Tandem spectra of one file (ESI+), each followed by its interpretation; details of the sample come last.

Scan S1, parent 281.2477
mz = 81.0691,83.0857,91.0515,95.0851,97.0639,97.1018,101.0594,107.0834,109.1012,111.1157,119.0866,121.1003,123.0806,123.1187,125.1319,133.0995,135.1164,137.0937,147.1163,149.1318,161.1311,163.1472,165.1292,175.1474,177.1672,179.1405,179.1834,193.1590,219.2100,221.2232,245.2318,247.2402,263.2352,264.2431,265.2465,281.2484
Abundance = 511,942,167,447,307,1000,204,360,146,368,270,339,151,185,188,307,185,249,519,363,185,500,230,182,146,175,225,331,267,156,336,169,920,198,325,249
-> Ion C18H33O2+, likely [M+H]+ of C18H32O2; structure open. Likely class: Fatty Acyls. (p = 0.80). Eluted at 7.2 min.
Assigned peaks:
  281.2484 = precursor
  219.2100 = C16H27+ (C2H6O2 lost)
  193.1590 = C13H21O+ (C5H12O lost)
  163.1472 = C12H19+
  149.1318 = C11H17+
  147.1163 = C11H15+
  135.1164 = C10H15+
  125.1319 = C9H17+
  123.0806 = C8H11O+
  121.1003 = C9H13+
  111.1157 = C8H15+
  109.1012 = C8H13+
  101.0594 = C5H9O2+
  97.1018 = C7H13+
  97.0639 = C6H9O+
  95.0851 = C7H11+
  83.0857 = C6H11+
  81.0691 = C6H9+

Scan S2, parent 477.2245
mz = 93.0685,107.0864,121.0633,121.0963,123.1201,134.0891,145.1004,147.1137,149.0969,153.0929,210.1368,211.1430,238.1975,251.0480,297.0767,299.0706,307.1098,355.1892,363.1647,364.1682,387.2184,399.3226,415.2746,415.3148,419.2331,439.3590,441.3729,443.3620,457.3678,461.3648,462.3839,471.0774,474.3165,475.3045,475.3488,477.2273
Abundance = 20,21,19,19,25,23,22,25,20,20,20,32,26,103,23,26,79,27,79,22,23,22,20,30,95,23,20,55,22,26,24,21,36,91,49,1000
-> Fragments with one fitting formula: 145.1004 C11H13+, 121.0963 C4H13N2O2+. No formula scored well. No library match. Eluted at 7.1 min.

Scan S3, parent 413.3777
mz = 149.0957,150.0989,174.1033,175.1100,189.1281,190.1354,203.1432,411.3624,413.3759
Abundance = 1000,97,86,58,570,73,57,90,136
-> Ion formula C29H49O+; adduct and structure open. This scan alone may not settle the call. (p = 0.93). Eluted at 7.1 min.
Assigned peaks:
  413.3759 = precursor
  203.1432 = C14H19O+
  149.0957 = C10H13O+

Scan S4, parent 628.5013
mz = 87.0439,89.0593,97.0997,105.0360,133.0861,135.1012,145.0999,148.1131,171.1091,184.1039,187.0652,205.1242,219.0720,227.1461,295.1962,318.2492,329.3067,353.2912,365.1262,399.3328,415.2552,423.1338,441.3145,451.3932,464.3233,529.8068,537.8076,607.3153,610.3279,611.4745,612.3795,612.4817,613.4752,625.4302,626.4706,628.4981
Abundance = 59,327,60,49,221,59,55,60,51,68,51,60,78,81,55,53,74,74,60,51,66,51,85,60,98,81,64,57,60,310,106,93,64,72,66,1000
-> Ion formula probably C32H70NO10+. This scan alone may not settle the call. Eluted at 7.2 min.

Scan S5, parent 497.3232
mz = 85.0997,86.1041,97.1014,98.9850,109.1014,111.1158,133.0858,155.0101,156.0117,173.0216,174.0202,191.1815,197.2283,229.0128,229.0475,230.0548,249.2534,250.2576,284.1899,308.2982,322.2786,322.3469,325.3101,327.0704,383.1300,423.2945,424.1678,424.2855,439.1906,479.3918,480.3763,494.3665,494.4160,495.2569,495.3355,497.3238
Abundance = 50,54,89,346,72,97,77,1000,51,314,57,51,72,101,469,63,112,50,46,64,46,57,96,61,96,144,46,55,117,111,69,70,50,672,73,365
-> Ion C24H50O8P+, likely [M+H]+ of C24H49O8P; structure open. Eluted at 7.1 min.

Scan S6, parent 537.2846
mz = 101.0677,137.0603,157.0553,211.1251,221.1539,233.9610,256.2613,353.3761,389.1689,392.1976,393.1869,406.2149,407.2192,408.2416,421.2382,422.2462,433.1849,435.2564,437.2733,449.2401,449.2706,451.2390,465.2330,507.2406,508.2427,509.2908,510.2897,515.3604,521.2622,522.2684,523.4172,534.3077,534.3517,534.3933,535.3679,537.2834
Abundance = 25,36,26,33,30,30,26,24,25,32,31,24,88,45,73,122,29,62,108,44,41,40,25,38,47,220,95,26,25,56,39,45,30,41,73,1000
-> Ion formula probably C33H37N4O3+. This scan alone may not settle the call. Eluted at 7.1 min.

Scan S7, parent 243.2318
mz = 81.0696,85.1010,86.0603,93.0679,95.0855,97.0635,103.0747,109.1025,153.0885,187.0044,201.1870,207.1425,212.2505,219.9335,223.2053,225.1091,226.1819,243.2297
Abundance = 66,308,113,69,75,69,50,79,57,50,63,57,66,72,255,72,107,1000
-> Ion C15H31O2+, likely [M+H]+ of C15H30O2; structure open. Eluted at 7.1 min.

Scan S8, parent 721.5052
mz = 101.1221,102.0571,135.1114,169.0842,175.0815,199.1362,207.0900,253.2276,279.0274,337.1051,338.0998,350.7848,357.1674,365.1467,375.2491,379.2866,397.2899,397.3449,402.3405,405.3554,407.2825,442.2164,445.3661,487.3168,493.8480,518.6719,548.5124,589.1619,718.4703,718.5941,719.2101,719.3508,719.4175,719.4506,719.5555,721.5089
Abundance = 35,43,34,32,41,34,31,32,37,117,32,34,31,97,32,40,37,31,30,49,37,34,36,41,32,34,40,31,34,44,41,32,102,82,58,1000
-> Ion formula probably C36H74NaO12+. Another ion of the same compound would help confirm this. Eluted at 7.2 min.

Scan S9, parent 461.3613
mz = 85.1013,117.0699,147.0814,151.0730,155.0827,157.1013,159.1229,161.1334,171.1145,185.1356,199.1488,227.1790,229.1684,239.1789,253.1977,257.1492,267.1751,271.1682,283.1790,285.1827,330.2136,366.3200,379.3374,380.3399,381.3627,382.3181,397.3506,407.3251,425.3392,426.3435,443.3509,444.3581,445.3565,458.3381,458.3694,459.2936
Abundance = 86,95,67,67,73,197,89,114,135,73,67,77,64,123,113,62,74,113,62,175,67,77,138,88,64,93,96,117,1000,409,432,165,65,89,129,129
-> Ion formula probably C29H49O4+. (p = 0.80). Eluted at 7.1 min.
Assigned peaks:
  444.3581 = C29H48O3+•
  443.3509 = C29H47O3+ (H2O lost)
  425.3392 = C29H45O2+ (2 H2O lost)
  239.1789 = C18H23+
  227.1790 = C17H23+
  157.1013 = C12H13+
  117.0699 = C9H9+
  85.1013 = C6H13+

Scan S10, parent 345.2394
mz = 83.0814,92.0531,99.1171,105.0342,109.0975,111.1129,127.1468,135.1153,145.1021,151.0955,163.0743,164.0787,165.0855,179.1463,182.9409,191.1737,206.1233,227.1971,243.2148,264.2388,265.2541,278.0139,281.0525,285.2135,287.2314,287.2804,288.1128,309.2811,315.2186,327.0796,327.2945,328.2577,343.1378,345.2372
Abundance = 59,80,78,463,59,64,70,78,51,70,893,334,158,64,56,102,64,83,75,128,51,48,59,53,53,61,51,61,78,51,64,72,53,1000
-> Ion formula probably C20H34NaO3+. This scan alone may not settle the call. (p = 0.84). Eluted at 7.2 min.
Assigned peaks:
  345.2372 = precursor
  163.0743 = C10H11O2+
  105.0342 = C7H5O+
  99.1171 = C7H15+

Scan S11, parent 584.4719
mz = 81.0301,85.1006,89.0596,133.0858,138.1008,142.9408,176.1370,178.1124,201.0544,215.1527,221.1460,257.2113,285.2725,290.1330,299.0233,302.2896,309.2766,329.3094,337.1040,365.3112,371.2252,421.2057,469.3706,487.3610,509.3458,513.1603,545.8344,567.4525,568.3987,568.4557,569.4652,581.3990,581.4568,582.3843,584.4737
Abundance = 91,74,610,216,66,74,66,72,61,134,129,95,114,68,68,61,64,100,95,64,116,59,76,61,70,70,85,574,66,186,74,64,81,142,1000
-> Ion formula probably C30H66NO9+. This scan alone may not settle the call. Eluted at 7.2 min.

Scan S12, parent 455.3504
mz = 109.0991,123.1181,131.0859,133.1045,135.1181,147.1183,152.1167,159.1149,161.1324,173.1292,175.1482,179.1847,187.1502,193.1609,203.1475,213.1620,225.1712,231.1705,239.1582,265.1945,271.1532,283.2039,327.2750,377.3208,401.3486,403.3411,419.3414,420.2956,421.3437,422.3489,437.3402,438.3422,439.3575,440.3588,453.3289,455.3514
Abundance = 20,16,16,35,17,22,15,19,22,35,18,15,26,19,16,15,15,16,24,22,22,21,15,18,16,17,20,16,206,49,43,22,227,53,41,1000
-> Ion formula C30H47O3+; adduct and structure open. This scan alone may not settle the call. Eluted at 7.2 min.

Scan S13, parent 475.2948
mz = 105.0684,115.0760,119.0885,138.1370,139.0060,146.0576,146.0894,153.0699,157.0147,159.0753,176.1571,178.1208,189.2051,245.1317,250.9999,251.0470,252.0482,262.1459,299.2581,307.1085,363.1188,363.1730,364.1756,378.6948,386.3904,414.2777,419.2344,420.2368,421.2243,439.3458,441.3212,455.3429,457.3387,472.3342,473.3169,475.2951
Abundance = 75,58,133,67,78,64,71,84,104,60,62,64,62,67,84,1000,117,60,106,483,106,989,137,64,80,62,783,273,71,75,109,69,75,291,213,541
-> Ion formula probably C28H44O4P+. This scan alone may not settle the call. Eluted at 7.2 min.

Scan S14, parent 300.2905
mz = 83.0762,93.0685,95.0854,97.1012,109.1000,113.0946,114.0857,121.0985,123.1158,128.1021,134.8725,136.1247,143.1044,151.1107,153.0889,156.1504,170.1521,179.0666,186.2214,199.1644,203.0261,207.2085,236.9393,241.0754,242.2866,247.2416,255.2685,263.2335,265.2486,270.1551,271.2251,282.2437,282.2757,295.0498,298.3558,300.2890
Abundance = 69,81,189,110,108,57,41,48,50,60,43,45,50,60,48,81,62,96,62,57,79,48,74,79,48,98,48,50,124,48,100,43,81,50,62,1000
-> Ion formula probably C18H38NO2+. Eluted at 7.1 min.

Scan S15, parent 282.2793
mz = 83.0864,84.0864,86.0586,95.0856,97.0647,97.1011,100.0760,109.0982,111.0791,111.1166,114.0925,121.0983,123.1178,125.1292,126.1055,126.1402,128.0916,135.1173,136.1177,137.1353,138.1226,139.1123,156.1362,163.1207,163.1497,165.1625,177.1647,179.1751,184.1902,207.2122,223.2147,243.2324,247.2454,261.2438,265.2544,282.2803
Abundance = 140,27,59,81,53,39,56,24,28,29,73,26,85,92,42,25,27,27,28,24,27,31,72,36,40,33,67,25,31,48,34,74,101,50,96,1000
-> Fragments with one fitting formula: 111.1166 C8H15+, 100.0760 C5H10NO+, 97.1011 C7H13+, 97.0647 C6H9O+, 95.0856 C7H11+. No formula scored well. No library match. Eluted at 7.1 min.

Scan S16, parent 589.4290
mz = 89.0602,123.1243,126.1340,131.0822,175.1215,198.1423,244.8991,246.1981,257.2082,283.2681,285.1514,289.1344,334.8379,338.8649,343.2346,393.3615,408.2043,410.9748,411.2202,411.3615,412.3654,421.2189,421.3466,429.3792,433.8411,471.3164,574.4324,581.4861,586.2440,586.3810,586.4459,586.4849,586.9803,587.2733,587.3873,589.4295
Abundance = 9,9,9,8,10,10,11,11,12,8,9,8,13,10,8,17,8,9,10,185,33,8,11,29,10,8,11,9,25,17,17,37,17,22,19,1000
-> Ion formula probably C30H62NaO9+. Another ion of the same compound would help confirm this. Eluted at 7.2 min.

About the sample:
Organism or sample type: Homo sapiens
Acquired on: maXis
This injection: material: feces
Dataset: Danone fermentation study
Tags: fecal, fermentation, fermented foods
